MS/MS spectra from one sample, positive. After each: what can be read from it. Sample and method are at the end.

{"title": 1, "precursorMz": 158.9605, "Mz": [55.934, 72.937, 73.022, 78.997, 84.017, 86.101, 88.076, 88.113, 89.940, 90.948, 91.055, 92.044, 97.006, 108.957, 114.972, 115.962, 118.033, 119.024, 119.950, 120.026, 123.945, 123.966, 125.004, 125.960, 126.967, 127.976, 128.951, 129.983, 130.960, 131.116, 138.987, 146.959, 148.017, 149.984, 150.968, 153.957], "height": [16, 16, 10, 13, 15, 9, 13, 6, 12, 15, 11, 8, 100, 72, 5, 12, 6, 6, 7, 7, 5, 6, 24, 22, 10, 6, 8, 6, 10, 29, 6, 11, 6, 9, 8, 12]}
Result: Reads as inorganic or metal-containing ion. Eluted at 7.1 min.

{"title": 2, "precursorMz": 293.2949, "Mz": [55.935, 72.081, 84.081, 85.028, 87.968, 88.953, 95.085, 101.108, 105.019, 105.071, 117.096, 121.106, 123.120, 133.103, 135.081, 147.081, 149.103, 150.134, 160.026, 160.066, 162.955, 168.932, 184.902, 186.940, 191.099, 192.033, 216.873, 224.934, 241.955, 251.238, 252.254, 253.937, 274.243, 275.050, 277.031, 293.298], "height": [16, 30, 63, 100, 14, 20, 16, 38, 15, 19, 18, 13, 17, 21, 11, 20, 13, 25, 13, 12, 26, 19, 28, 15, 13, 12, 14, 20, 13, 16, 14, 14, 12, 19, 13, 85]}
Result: Low-mass fragments fit 95.085 C7H11+, 85.028 C4H5O2+, 84.081 C5H10N+, 72.081 C4H10N+. Commonly read as 84.081 (lysine or pipecolate immonium), though other structures fit. Eluted at 7.3 min.

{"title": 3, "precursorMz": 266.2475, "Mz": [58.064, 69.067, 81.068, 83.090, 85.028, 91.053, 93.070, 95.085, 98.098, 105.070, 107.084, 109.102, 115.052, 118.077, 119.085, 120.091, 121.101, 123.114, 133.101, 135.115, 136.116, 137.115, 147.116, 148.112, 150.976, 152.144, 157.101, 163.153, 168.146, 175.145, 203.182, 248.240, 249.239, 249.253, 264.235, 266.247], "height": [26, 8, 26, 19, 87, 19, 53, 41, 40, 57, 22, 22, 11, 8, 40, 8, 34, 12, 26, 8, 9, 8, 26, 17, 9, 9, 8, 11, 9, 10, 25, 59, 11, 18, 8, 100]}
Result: Best ion formula, uncertain: C17H32NO+. This scan alone may not settle the call. Eluted at 7.3 min.

{"title": 4, "precursorMz": 282.2420, "Mz": [46.065, 58.065, 74.938, 79.055, 81.069, 83.086, 91.054, 93.070, 95.085, 96.080, 98.098, 105.071, 106.076, 107.085, 108.093, 109.099, 117.070, 119.085, 121.102, 122.107, 123.113, 124.112, 133.101, 134.108, 135.079, 137.101, 149.097, 149.130, 152.141, 163.117, 220.184, 260.957, 263.013, 264.238, 280.160, 282.239], "height": [55, 54, 23, 19, 48, 28, 42, 100, 35, 18, 22, 71, 20, 100, 26, 39, 26, 49, 51, 24, 18, 48, 22, 27, 17, 19, 28, 28, 37, 19, 21, 18, 17, 34, 20, 31], "assignment": ["C2H8N+", "C3H8N+", "", "C6H7+", "C6H9+", "C6H11+ (loss of C11H21NO2)", "C7H7+ (loss of C10H25NO2)", "C7H9+ (loss of C10H23NO2)", "C7H11+ (loss of C10H21NO2)", "", "", "", "", "C8H11+ (loss of C9H21NO2)", "", "", "C9H9+ (loss of C8H23NO2)", "C9H11+ (loss of C8H21NO2)", "C9H13+ (loss of C8H19NO2)", "", "", "C8H14N+ (loss of C9H18O2)", "C10H13+ (loss of C7H19NO2)", "", "", "", "", "", "", "", "", "", "", "", "", "C17H32NO2+ (precursor)"]}
Result: Best ion formula, uncertain: C17H32NO2+. Eluted at 7.2 min.

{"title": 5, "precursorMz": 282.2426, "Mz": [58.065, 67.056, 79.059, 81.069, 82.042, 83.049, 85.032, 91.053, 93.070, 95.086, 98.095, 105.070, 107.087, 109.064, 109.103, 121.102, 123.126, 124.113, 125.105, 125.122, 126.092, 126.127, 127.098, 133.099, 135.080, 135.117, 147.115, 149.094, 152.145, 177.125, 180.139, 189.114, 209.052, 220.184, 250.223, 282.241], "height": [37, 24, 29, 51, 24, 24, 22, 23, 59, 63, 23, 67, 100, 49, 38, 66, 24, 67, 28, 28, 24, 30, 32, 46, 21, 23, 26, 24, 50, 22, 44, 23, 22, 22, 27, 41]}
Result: Best ion formula, uncertain: C17H32NO2+. Eluted at 7.3 min.

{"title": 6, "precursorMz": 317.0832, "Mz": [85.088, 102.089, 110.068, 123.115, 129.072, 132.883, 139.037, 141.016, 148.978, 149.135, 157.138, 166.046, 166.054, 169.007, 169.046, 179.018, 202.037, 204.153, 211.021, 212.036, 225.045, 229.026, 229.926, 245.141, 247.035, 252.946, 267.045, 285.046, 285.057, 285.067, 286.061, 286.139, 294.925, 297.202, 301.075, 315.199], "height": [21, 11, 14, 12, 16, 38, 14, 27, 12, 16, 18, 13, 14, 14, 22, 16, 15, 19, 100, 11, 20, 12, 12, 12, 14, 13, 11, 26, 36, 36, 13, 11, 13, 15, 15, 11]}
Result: Precursor loses CH4O to 285.057. Eluted at 7.2 min.

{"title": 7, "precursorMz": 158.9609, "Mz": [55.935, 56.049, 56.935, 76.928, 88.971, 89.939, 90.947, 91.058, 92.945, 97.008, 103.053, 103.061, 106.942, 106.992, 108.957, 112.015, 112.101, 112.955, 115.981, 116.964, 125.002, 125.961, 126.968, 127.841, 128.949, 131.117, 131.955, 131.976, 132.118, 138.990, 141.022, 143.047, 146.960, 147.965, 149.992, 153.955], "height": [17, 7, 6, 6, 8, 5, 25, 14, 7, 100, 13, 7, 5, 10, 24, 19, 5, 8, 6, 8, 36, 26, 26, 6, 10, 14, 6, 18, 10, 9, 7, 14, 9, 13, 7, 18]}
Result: Reads as inorganic or metal-containing ion. This scan alone may not settle the call. Eluted at 7.1 min.

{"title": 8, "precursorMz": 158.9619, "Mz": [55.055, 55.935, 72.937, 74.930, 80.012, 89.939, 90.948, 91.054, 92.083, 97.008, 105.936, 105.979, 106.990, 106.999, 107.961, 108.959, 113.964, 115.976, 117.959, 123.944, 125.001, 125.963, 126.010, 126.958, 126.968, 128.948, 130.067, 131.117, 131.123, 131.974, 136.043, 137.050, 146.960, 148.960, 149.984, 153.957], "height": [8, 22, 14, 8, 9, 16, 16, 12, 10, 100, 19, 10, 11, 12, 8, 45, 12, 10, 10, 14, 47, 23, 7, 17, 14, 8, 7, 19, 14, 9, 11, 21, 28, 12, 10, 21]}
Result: Reads as inorganic or metal-containing ion. Eluted at 7.1 min.

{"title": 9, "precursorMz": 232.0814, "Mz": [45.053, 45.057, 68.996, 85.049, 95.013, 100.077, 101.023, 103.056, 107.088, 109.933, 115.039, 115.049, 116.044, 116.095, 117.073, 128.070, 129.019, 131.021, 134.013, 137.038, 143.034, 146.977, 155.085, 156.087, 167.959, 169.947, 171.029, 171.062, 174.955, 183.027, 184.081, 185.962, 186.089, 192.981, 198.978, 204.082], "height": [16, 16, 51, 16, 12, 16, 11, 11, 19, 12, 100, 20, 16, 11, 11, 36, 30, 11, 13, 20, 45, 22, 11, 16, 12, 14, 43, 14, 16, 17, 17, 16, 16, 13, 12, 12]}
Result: Best ion formula, uncertain: C9H14NO6+. Eluted at 7.2 min.

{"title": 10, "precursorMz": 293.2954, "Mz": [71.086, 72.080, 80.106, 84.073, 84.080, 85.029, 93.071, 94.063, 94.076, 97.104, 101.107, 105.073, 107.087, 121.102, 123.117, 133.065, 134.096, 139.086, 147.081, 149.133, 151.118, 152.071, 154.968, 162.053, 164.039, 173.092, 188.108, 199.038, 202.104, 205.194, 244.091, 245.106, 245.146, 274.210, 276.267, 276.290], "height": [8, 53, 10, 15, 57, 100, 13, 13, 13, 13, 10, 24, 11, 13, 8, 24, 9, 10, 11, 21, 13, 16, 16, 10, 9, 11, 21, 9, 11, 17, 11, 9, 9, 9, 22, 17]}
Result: Low-mass fragments fit 123.117 C9H15+, 101.107 C5H13N2+, 85.029 C4H5O2+, 72.080 C4H10N+, 71.086 C5H11+. Eluted at 7.2 min.

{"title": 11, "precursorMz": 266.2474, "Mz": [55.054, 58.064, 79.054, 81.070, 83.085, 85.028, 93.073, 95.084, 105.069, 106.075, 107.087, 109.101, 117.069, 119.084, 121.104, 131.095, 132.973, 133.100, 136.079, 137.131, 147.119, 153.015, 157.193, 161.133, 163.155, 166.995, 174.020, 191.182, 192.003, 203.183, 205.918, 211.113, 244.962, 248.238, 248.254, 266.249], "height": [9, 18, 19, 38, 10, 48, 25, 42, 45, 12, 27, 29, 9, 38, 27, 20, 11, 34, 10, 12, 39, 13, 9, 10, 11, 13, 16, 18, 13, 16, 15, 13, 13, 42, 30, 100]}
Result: Precursor loses H2O to 248.238. Low-mass fragments fit 109.101 C8H13+, 83.085 C6H11+, 81.070 C6H9+, 79.054 C6H7+, 58.064 C3H8N+, 55.054 C4H7+. Eluted at 7.2 min.

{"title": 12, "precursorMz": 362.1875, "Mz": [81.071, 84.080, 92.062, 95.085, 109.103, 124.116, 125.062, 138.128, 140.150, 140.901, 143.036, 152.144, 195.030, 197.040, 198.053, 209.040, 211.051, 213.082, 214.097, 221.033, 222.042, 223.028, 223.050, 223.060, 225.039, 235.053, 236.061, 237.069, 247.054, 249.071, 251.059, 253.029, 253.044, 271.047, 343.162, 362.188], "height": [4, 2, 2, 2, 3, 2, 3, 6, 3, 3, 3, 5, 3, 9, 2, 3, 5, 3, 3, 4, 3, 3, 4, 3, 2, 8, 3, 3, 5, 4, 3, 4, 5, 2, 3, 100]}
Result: Low-mass fragments fit 152.144 C10H18N+, 138.128 C9H16N+, 95.085 C7H11+, 84.080 C5H10N+, 81.071 C6H9+. Commonly read as 84.080 (lysine or pipecolate immonium), though other structures fit. Eluted at 7.3 min.

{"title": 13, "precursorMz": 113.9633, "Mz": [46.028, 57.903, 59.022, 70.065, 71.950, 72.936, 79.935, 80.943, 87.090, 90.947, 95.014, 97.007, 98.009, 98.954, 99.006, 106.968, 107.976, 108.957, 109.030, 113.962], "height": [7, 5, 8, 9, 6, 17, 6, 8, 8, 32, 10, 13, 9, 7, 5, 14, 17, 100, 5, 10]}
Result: Reads as inorganic or metal-containing ion. Eluted at 7.1 min.

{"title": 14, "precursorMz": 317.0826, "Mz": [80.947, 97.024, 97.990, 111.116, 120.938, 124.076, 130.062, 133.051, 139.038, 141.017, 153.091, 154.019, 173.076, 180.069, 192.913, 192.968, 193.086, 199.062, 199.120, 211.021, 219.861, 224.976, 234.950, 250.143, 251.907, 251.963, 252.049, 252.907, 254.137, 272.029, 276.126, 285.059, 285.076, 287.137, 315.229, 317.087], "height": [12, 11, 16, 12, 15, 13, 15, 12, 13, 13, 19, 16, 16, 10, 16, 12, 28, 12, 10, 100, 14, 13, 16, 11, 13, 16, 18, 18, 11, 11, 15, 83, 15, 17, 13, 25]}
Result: Low-mass fragments fit 111.116 C8H15+. Eluted at 7.2 min.

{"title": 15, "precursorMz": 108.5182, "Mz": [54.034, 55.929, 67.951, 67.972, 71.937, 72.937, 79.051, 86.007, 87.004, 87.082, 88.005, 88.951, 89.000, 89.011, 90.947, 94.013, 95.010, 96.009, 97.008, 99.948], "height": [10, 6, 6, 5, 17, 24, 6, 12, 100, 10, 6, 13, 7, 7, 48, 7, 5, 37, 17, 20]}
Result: Unassigned. Eluted at 7.2 min.

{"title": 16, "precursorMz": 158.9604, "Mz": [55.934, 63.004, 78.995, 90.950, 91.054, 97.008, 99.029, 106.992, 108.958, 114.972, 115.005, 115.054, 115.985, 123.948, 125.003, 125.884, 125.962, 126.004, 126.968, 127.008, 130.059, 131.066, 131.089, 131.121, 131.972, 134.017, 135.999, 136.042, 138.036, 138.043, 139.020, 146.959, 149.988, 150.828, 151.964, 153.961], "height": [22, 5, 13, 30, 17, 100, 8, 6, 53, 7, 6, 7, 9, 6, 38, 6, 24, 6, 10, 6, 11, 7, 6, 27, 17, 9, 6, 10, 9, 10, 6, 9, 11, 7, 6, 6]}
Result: Reads as inorganic or metal-containing ion. Eluted at 7.1 min.

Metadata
Source: Dictyotales
Acquired on: UHPLC-ESI-MS qTof
Study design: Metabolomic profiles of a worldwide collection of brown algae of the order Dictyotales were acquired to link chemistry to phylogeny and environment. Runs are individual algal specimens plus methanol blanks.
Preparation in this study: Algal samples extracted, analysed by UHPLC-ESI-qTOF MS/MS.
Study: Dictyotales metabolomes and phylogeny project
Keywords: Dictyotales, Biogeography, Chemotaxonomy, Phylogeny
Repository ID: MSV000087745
